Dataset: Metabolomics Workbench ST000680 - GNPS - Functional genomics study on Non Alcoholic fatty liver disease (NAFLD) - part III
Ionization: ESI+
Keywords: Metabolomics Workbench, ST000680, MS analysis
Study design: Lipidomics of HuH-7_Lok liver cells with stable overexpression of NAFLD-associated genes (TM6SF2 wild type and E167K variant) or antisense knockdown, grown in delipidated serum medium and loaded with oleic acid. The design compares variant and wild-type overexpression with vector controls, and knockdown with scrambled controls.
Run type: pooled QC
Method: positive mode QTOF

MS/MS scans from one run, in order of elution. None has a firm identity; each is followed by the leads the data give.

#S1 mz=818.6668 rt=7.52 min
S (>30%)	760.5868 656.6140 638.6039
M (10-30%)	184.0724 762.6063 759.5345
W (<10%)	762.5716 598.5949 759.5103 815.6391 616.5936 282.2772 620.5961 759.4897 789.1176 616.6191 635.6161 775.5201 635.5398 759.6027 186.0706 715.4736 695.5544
Neutral losses: C4H8 to 762.6063, C6H10O5 to 656.6140, C6H12O6 to 638.6039.

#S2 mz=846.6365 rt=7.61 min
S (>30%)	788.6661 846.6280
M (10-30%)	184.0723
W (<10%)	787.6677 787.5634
Tentative composition C48H90NNaO7P+. Another ion of the same compound would help confirm this. Some main peaks are unassigned, so the spectrum may be mixed.

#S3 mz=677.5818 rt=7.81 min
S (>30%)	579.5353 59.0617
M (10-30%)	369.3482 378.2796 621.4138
Tentative composition C41H77N2O5+. Another ion of the same compound would help confirm this. Estimated probability 0.68.
Peaks:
- 369.3482 C22H45N2O2+
- 579.5353 C37H71O4+

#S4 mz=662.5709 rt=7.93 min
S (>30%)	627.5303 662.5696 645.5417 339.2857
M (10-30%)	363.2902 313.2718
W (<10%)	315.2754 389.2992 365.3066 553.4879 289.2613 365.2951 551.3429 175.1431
The ion is C41H76NO5+. This scan alone may not settle the call.

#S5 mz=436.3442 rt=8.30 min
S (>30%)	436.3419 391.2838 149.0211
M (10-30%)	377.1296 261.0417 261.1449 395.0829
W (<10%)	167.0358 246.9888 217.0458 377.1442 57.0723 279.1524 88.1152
Tentative composition C26H46NO4+. This scan alone may not settle the call.

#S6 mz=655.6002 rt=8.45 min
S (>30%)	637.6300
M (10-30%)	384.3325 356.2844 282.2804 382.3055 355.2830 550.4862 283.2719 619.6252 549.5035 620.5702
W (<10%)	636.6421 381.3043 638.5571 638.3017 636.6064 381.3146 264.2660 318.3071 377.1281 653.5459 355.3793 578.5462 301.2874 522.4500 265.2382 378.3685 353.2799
Tentative composition C39H79N2O5+. Another ion of the same compound would help confirm this.

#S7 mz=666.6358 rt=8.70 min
S (>30%)	648.6318 666.6259
M (10-30%)	631.5624 630.6140 264.2714 618.6187 369.3498
W (<10%)	631.5854 498.2808 252.2684 649.6434 339.2861 617.5842 553.3370 369.3358 282.2805 631.6368 497.2672 367.3210 610.4096 384.3904 440.2180 571.5848 554.3388 496.2781
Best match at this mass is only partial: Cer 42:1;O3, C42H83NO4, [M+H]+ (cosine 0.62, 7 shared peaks). Tentative formulas, best first: C42H84NO4+ (39% of fragment height). Neutral losses: 2 H2O to 630.6140.

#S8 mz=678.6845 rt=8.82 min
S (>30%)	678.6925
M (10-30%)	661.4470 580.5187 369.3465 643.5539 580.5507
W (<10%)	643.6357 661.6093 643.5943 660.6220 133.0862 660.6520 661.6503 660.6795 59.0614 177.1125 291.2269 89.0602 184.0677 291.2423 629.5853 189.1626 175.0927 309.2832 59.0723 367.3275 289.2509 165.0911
Fragments with one fitting formula: 133.0862 C6H13O3+, 89.0602 C4H9O2+.

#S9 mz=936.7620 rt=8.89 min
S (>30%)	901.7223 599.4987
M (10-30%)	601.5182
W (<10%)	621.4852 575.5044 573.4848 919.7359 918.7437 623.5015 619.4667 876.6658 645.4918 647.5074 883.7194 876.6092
Tentative composition C59H102NO7+. This scan alone may not settle the call.

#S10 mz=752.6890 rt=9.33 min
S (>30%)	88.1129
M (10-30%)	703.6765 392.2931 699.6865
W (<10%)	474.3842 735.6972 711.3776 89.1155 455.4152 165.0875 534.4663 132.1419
Likely the lipid Cer 48:3;O2 (C48H91NO3, [M+Na]+). Another ion of the same compound would help confirm this. Estimated probability 0.85.
Peaks:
- 88.1129 C5H14N+

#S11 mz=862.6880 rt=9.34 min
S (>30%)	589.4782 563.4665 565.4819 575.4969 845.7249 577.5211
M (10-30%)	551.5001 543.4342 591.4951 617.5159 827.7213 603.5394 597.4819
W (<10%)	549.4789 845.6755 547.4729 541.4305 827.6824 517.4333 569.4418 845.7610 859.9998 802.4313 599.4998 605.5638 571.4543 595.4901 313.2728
The ion is C55H92NO6+.

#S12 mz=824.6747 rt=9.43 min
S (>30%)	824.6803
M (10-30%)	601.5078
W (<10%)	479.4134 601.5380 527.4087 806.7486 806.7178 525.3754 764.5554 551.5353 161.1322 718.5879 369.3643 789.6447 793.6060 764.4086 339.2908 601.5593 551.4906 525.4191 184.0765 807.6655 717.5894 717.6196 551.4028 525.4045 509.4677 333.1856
Tentative composition C52H90NO6+. Likely class: Glycerolipids. Estimated probability 0.76.
Peaks:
- 161.1322 C12H17+
- 184.0765 C12H10NO+
- 339.2908 C21H39O3+
- 479.4134 C33H53NO+•
- 527.4087 C34H55O4+
- 601.5078 C38H67NO4+•
- 601.5380 C36H73O6+
- 717.6196 C49H81O3+
- 718.5879 C48H78O4+•
- 824.6803 C52H90NO6+ (precursor)

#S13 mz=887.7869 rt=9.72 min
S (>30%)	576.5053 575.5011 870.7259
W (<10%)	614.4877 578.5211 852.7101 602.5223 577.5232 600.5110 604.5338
The ion is C56H104NO6+. What was isolated is the M+1 isotope of that ion.

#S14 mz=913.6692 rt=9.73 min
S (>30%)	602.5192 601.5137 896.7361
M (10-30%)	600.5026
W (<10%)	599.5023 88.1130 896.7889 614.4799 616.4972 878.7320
Tentative composition C57H94KO6+.
Peaks:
- 599.5023 C39H67O4+
- 600.5026 C41H69K+•
- 601.5137 C41H70K+
- 602.5192 C41H71K+•

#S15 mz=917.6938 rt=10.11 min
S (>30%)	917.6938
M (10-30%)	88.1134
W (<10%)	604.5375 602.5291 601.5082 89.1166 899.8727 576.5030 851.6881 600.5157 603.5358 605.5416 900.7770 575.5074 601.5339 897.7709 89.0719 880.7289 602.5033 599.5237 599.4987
Tentative composition C57H98KO6+. Another ion of the same compound would help confirm this.

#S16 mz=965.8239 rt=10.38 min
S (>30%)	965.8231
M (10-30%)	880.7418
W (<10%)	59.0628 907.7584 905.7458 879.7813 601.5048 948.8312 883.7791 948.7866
Tentative composition C61H109N2O6+. Another ion of the same compound would help confirm this.

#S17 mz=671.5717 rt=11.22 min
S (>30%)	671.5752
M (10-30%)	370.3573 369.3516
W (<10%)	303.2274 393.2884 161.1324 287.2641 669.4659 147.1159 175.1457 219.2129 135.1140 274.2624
Tentatively the lipid CE 18:2 (C45H76O2, [M+Na]+). Estimated probability 0.53.
Peaks:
- 161.1324 C12H17+
- 369.3516 C27H45+
- 671.5752 C45H76NaO2+ (precursor)

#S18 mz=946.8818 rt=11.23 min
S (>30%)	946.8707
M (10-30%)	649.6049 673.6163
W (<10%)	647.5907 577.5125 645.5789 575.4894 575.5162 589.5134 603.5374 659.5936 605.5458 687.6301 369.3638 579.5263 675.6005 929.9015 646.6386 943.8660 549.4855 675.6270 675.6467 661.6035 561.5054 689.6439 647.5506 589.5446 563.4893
The ion is C60H116NO6+. This scan alone may not settle the call.

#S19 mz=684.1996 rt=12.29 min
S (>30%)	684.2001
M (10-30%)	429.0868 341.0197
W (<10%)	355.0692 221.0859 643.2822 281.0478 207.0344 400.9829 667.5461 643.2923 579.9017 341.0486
Likely siloxane background ion. Estimated probability 0.95.
